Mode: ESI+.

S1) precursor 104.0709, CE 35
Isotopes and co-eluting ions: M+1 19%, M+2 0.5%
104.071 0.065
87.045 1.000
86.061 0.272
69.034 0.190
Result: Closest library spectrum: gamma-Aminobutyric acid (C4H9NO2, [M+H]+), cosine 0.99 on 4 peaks; too weak to name it. No formula scored well. Mass differences fit NH3 to 87.045, H2O to 86.061, H2O + NH3 to 69.034. Low-mass fragments fit 87.045 C4H7O2+, 86.061 C4H8NO+. RT = 8.0 min

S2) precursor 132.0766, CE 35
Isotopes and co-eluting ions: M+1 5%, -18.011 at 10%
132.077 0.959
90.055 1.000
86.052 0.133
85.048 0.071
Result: Tentatively Creatine, CN(CC(=O)O)C(=N)N (C4H9N3O2, [M+H]+). Likely class: Carboxylic acids and derivatives. (p = 0.67). RT = 8.1 min.
Chance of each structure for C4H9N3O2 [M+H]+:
- Creatine, CN(CC(=O)O)C(=N)N (0.67)
- none of these (0.33)
Peaks:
- 90.055 = C3H8NO2+ loss of CH2N2
- 132.077 = precursor

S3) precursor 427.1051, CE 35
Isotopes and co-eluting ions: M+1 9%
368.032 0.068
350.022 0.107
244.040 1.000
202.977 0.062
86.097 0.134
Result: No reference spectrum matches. Tentative formulas, best first: C22H20ClN2O5+, score 0.10. Low-mass fragments fit 86.097 C5H12N+. RT = 8.1 min

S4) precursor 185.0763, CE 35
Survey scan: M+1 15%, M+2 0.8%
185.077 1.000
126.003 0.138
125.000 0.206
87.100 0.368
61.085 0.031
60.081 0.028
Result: Ion formula C5H15NO4P+; adduct and structure open. What was isolated is the M+1 isotope of that ion. RT = 8.3 min

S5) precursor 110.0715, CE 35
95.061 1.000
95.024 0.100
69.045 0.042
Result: Ion formula C5H8N3+; adduct and structure open. RT = 8.3 min

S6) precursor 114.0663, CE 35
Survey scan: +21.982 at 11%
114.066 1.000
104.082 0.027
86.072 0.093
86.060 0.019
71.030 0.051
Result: Tentatively Creatinine, CN1CC(=O)NC1=N (C4H7N3O, [M+H]+). RT = 8.4 min

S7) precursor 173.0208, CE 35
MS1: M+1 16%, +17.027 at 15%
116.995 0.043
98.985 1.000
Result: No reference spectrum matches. No formula scored well. RT = 8.4 min

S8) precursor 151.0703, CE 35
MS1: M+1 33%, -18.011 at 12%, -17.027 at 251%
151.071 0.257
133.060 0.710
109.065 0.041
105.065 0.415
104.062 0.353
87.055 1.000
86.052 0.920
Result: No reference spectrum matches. No formula scored well. Mass differences fit H2O to 133.060, CH2O2 to 105.065, CH2O2 + H2O to 87.055. Low-mass fragments fit 105.065 C3H9N2O2+, 87.055 C3H7N2O+. RT = 8.5 min

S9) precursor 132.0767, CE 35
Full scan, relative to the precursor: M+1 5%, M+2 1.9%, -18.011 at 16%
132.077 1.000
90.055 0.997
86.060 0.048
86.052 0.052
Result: Tentatively Creatine, CN(CC(=O)O)C(=N)N (C4H9N3O2, [M+H]+). Likely class: Carboxylic acids and derivatives. (p = 0.68). RT = 8.5 min.
Chance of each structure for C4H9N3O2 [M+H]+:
- Creatine, CN(CC(=O)O)C(=N)N (0.68)
- none of these (0.32)
Peaks:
- 90.055 = C3H8NO2+ loss of CH2N2
- 132.077 = precursor

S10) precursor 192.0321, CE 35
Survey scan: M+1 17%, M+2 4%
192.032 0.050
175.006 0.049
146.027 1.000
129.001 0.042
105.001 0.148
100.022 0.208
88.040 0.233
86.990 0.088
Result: Tentatively 2-methyl-1,3-thiazolidine-2,4-dicarboxylic acid, CC1(C(=O)O)NC(C(=O)O)CS1 (C6H9NO4S, [M+H]+). Likely class: Carboxylic acids and derivatives. (p = 0.50). RT = 8.6 min.
Chance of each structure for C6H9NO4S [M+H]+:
- 2-methyl-1,3-thiazolidine-2,4-dicarboxylic acid, CC1(C(=O)O)NC(C(=O)O)CS1 (0.50)
- 2-(carboxymethyl)-1,3-thiazolidine-4-carboxylic acid, O=C(O)CC1NC(C(=O)O)CS1 (0.08)
- 2-methyl-1,3-thiazolidine-2,5-dicarboxylic acid, CC1(C(=O)O)NCC(C(=O)O)S1 (0.05)
- thiomorpholine-3,5-dicarboxylic acid, O=C(O)C1CSCC(C(=O)O)N1 (0.04)
- none of these (0.33)
Peaks:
- 86.990 = C3H3OS+ loss of C3H7NO3
- 88.040 = C3H6NO2+ loss of C3H4O2S
- 100.022 = C4H6NS+ loss of C2H4O4
- 105.001 = C3H5O2S+ loss of C3H5NO2
- 129.001 = C5H5O2S+ loss of CH5NO2
- 146.027 = C5H8NO2S+ loss of CH2O2
- 175.006 = C6H7O4S+ loss of NH3
- 192.032 = precursor

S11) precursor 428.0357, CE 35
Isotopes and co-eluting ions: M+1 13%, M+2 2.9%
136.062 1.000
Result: Tentatively Adenosine 5'-diphosphate, Nc1ncnc2c1ncn2C1OC(COP(=O)(O)OP(=O)(O)O)C(O)C1O (C10H15N5O10P2, [M+H]+). Likely class: Purine nucleotides. (p = 0.69). RT = 8.6 min.
Chance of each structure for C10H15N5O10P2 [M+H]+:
- Adenosine 5'-diphosphate, Nc1ncnc2c1ncn2C1OC(COP(=O)(O)OP(=O)(O)O)C(O)C1O (0.69)
- Adenosine 3',5'-diphosphate, Nc1ncnc2c1ncn2C1OC(COP(=O)(O)O)C(OP(=O)(O)O)C1O (0.05)
- none of these (0.26)
Peaks:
- 136.062 = C5H6N5+

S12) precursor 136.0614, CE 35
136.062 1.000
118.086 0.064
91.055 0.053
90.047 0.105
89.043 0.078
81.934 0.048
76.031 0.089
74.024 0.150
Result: Best ion formula, uncertain: C5H6N5+. Possibly formed in the source. The spectrum may be mixed. RT = 8.6 min

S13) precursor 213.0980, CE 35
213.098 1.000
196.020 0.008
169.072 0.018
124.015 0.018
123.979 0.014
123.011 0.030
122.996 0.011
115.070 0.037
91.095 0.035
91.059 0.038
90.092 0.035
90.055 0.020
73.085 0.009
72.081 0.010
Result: Ion formula C7H18NO4S+; adduct and structure open. Likely class: Organic sulfonic acids and derivatives. What was isolated is the M+1 isotope of that ion. (p = 0.93). RT = 8.7 min

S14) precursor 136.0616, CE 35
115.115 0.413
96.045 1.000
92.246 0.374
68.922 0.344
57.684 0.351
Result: Best ion formula, uncertain: C5H6N5+. Much of the strong signal is not assigned to this ion. The spectrum may be mixed. RT = 8.7 min

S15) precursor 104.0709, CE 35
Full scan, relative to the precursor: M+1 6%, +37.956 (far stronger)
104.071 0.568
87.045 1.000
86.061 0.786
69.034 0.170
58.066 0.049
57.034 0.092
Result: Likely gamma-Aminobutyric acid, NCCCC(=O)O (C4H9NO2, [M+H]+). (p = 0.74). RT = 8.8 min.
Chance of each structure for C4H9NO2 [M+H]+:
- gamma-Aminobutyric acid, NCCCC(=O)O (0.74)
- none of these (0.26)
Peaks:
- 57.034 = C3H5O+ loss of CH5NO
- 58.066 = C3H8N+ loss of CH2O2
- 69.034 = C4H5O+ loss of H2O + NH3
- 86.061 = C4H8NO+ loss of H2O
- 87.045 = C4H7O2+ loss of NH3
- 104.071 = precursor

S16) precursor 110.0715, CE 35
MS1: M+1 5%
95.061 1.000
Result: Best ion formula, uncertain: C5H8N3+. A better scan would help confirm this. RT = 8.8 min

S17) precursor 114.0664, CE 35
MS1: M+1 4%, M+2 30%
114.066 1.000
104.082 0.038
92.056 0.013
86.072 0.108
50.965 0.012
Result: C4H8N3O+; most likely C4H7N3O as [M+H]+. No structure assigned. (p = 0.76). RT = 8.8 min.
Chance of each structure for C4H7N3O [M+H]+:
- Creatinine, Cn1cc(O)nc1N (0.21)
- none of these (0.79)
Peaks:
- 86.072 = C3H8N3+ loss of CO
- 114.066 = precursor

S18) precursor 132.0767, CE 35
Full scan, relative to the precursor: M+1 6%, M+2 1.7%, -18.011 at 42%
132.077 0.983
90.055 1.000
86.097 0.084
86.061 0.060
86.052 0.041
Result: Tentatively Creatine, CN(CC(=O)O)C(=N)N (C4H9N3O2, [M+H]+). Likely class: Carboxylic acids and derivatives. (p = 0.68). RT = 8.9 min.
Chance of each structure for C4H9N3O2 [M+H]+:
- Creatine, CN(CC(=O)O)C(=N)N (0.68)
- none of these (0.32)
Peaks:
- 90.055 = C3H8NO2+ loss of CH2N2
- 132.077 = precursor

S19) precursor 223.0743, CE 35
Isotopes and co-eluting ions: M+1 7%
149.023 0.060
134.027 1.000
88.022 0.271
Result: Likely Cystathionine, NC(CCSCC(N)C(=O)O)C(=O)O (C7H14N2O4S, [M+H]+). Likely class: Carboxylic acids and derivatives. (p = 0.88). RT = 8.9 min.
Chance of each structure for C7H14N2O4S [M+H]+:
- Cystathionine, NC(CCSCC(N)C(=O)O)C(=O)O (0.88)
- none of these (0.12)
Peaks:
- 88.022 = C3H6NS+ loss of C4H9NO4
- 134.027 = C4H8NO2S+ loss of C3H7NO2

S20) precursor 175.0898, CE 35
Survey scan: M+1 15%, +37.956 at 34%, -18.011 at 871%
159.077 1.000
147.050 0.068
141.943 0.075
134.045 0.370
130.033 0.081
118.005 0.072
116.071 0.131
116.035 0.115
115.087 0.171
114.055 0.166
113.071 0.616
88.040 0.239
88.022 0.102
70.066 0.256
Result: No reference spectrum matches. No formula scored well. Low-mass fragments fit 115.087 C5H11N2O+, 113.071 C5H9N2O+, 70.066 C4H8N+. Commonly read as 70.066 (proline immonium), though other structures fit. RT = 8.9 min

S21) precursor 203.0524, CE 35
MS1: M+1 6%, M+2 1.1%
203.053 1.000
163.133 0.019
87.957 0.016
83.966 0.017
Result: Best ion formula, uncertain: C6H12NaO6+. Another ion of the same compound would help confirm this. RT = 9.0 min

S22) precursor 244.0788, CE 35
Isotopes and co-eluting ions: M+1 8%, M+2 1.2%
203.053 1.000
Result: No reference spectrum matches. Tentative formulas, best first: C14H14NOS+, score 0.46. RT = 9.0 min

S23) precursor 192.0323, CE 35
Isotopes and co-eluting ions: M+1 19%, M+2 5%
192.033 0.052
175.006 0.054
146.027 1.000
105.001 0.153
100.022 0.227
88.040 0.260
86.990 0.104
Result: Tentatively 2-methyl-1,3-thiazolidine-2,4-dicarboxylic acid, CC1(C(=O)O)NC(C(=O)O)CS1 (C6H9NO4S, [M+H]+). Likely class: Carboxylic acids and derivatives. (p = 0.50). RT = 9.0 min.
Chance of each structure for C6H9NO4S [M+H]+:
- 2-methyl-1,3-thiazolidine-2,4-dicarboxylic acid, CC1(C(=O)O)NC(C(=O)O)CS1 (0.50)
- 2-(carboxymethyl)-1,3-thiazolidine-4-carboxylic acid, O=C(O)CC1NC(C(=O)O)CS1 (0.08)
- 2-methyl-1,3-thiazolidine-2,5-dicarboxylic acid, CC1(C(=O)O)NCC(C(=O)O)S1 (0.05)
- thiomorpholine-3,5-dicarboxylic acid, O=C(O)C1CSCC(C(=O)O)N1 (0.04)
- none of these (0.33)
Peaks:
- 86.990 = C3H3OS+ loss of C3H7NO3
- 88.040 = C3H6NO2+ loss of C3H4O2S
- 100.022 = C4H6NS+ loss of C2H4O4
- 105.001 = C3H5O2S+ loss of C3H5NO2
- 146.027 = C5H8NO2S+ loss of CH2O2
- 175.006 = C6H7O4S+ loss of NH3
- 192.033 = precursor

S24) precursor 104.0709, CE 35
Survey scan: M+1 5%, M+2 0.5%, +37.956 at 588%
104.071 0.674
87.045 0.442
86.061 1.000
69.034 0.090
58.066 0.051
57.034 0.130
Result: Likely gamma-Aminobutyric acid, NCCCC(=O)O (C4H9NO2, [M+H]+). (p = 0.71). RT = 9.1 min.
Chance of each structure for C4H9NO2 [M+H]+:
- gamma-Aminobutyric acid, NCCCC(=O)O (0.71)
- none of these (0.29)
Peaks:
- 57.034 = C3H5O+ loss of CH5NO
- 58.066 = C3H8N+ loss of CH2O2
- 69.034 = C4H5O+ loss of H2O + NH3
- 86.061 = C4H8NO+ loss of H2O
- 87.045 = C4H7O2+ loss of NH3
- 104.071 = precursor

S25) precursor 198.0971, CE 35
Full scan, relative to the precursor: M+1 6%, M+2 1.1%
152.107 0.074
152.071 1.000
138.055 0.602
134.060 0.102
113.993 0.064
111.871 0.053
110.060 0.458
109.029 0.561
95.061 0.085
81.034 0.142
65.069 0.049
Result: Best ion formula, uncertain: C6H16NO6+. Much of the strong signal is not assigned to this ion. RT = 9.1 min

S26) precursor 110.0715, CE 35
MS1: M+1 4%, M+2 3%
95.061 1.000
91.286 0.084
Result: Best ion formula, uncertain: C5H8N3+. RT = 9.2 min

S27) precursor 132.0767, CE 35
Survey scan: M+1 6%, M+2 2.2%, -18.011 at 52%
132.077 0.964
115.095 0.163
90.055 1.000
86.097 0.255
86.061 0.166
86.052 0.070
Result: Tentatively Creatine, CN(CC(=O)O)C(=N)N (C4H9N3O2, [M+H]+). Likely class: Carboxylic acids and derivatives. (p = 0.67). RT = 9.2 min.
Chance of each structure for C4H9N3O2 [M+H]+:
- Creatine, CN(CC(=O)O)C(=N)N (0.67)
- none of these (0.33)
Peaks:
- 90.055 = C3H8NO2+ loss of CH2N2
- 132.077 = precursor

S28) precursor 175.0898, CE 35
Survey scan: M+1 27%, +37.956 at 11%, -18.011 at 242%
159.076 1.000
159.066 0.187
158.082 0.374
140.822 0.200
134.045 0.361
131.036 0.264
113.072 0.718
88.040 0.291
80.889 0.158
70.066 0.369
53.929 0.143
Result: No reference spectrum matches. No formula scored well. Low-mass fragments fit 113.072 C5H9N2O+, 70.066 C4H8N+. Commonly read as 70.066 (proline immonium), though other structures fit. RT = 9.3 min

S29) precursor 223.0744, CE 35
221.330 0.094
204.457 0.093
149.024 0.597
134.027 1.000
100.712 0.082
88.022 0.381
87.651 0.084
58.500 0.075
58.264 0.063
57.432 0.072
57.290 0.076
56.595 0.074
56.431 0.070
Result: C7H14N2O4S, seen as [M+H]+; assigned to Cystathionine, NC(CCSCC(N)C(=O)O)C(=O)O. Likely class: Carboxylic acids and derivatives. (p = 0.91). RT = 9.3 min.
Chance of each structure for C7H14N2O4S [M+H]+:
- Cystathionine, NC(CCSCC(N)C(=O)O)C(=O)O (0.91)
- none of these (0.09)
Peaks:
- 88.022 = C3H6NS+ loss of C4H9NO4
- 134.027 = C4H8NO2S+ loss of C3H7NO2

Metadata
Organism or sample type: Mus musculus
MS platform: Thermo Q Exactive Orbitrap
Sample: treatment: 13C-glucose infusion of dam for 3 hours; health: normal pregnancy (euglycemic); material: fetal brain; genotype: wild type dam; time: embryonic day 15
Title: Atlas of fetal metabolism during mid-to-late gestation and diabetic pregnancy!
